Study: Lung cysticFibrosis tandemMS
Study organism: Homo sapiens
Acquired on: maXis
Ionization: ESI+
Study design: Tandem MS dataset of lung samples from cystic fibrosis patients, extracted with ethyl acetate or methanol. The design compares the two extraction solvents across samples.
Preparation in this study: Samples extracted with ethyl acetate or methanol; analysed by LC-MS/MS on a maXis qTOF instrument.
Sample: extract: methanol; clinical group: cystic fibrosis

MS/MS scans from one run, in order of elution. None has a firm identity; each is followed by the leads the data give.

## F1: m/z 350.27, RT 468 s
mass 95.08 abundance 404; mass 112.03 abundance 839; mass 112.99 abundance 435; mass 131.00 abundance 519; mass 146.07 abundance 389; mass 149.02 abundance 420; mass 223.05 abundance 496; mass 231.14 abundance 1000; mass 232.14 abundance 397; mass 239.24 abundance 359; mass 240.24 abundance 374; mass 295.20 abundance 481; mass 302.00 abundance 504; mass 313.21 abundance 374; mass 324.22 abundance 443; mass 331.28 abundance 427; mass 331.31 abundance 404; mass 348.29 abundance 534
Tentative composition C21H36NO3+. This scan alone may not settle the call.

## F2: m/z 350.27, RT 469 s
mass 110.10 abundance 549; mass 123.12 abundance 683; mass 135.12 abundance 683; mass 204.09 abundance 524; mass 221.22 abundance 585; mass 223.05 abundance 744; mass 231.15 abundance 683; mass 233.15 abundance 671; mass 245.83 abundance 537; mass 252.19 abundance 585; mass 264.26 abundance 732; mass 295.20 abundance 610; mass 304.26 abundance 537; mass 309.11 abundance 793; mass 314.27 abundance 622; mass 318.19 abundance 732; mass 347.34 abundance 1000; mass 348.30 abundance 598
Tentative composition C21H36NO3+. This scan alone may not settle the call.

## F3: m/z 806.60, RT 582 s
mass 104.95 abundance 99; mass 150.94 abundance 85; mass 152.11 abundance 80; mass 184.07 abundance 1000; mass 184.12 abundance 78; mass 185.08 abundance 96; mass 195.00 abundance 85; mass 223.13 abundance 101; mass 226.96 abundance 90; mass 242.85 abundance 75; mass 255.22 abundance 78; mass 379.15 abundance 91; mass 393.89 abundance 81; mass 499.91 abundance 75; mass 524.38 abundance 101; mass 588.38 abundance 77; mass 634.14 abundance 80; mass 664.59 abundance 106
Tentative composition C47H85NO7P+.

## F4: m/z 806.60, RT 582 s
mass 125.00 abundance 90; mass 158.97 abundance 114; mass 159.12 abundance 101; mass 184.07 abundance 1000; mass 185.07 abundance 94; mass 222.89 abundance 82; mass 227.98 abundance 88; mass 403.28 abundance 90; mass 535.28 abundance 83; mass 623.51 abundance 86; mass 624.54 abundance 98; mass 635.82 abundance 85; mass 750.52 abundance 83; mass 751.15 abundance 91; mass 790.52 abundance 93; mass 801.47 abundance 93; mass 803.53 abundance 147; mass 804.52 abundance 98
Tentative composition C47H85NO7P+.

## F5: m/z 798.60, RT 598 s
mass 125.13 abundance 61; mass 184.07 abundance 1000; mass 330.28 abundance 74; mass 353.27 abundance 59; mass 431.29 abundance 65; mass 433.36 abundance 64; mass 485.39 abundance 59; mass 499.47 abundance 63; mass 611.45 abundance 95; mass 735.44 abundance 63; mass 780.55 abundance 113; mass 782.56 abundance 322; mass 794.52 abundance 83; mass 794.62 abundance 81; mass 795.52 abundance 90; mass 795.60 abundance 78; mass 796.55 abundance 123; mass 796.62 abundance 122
Likely formula C45H84NO8P ([M+H]+, ion C45H85NO8P+).

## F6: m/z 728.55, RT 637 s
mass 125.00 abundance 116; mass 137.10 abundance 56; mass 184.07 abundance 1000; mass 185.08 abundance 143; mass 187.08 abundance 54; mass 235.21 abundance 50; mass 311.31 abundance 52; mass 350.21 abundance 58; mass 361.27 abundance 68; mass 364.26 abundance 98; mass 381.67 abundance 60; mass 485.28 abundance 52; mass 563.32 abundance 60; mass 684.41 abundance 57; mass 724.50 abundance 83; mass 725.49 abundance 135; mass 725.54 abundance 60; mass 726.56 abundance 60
Tentative composition C41H79NO7P+.

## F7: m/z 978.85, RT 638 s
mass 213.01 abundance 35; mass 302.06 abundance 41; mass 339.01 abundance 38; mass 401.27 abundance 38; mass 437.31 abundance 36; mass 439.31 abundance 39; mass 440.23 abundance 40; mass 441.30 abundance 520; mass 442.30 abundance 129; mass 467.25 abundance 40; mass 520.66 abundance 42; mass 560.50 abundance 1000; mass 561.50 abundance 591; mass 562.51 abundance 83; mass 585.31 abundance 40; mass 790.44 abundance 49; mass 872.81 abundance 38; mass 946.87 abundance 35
Tentative composition C63H112NO6+.

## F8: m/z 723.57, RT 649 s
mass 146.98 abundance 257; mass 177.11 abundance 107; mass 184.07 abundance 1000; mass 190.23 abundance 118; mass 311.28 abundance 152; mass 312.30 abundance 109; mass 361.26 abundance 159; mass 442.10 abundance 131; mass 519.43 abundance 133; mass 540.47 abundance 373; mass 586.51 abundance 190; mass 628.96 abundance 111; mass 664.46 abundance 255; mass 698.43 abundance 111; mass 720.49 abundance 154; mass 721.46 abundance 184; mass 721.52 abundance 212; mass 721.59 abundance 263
A weak lead: PC 30:0, C38H76NO8P, [M+NH4]+.

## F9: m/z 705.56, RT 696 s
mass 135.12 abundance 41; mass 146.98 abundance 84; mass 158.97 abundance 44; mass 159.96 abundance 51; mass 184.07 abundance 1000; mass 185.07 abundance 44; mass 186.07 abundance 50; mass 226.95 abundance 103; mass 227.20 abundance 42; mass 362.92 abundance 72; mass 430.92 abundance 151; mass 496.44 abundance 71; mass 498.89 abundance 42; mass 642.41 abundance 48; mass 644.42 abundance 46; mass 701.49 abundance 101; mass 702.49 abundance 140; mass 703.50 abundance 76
A weak lead: SM 33:0;O4, C38H79N2O8P, [M+H-H2O]+.

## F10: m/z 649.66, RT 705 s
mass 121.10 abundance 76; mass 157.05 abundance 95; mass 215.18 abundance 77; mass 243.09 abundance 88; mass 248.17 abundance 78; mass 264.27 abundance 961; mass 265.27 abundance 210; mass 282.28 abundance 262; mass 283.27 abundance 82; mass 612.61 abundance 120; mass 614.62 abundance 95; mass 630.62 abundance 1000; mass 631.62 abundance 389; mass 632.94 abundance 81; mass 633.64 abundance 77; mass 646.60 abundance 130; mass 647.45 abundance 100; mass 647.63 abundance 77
Tentative composition C42H85N2O2+.

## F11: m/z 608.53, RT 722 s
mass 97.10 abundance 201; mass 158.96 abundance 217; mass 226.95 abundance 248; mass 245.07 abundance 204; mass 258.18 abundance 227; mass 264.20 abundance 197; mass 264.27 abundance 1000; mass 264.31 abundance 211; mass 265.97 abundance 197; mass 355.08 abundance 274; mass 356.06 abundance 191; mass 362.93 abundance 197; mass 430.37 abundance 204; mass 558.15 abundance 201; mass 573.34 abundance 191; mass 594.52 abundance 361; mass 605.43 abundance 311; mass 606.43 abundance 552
Tentative composition C37H70NO5+.

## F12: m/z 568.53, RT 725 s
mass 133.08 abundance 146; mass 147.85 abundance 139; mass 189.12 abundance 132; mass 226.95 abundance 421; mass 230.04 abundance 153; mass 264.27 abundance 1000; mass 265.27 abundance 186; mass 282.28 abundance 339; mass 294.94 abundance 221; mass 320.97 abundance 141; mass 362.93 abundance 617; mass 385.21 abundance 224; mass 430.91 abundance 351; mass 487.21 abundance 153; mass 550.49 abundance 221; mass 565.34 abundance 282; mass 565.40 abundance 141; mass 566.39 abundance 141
Tentative composition C35H70NO4+.

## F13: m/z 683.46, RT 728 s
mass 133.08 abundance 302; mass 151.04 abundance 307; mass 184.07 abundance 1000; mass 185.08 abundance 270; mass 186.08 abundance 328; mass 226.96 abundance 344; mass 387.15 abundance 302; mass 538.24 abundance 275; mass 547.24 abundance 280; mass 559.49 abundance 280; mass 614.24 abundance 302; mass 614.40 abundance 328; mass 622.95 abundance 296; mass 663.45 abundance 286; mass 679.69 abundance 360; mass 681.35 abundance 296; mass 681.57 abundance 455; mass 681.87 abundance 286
A weak lead: PS 27:0, C33H64NO10P, [M+NH4]+.
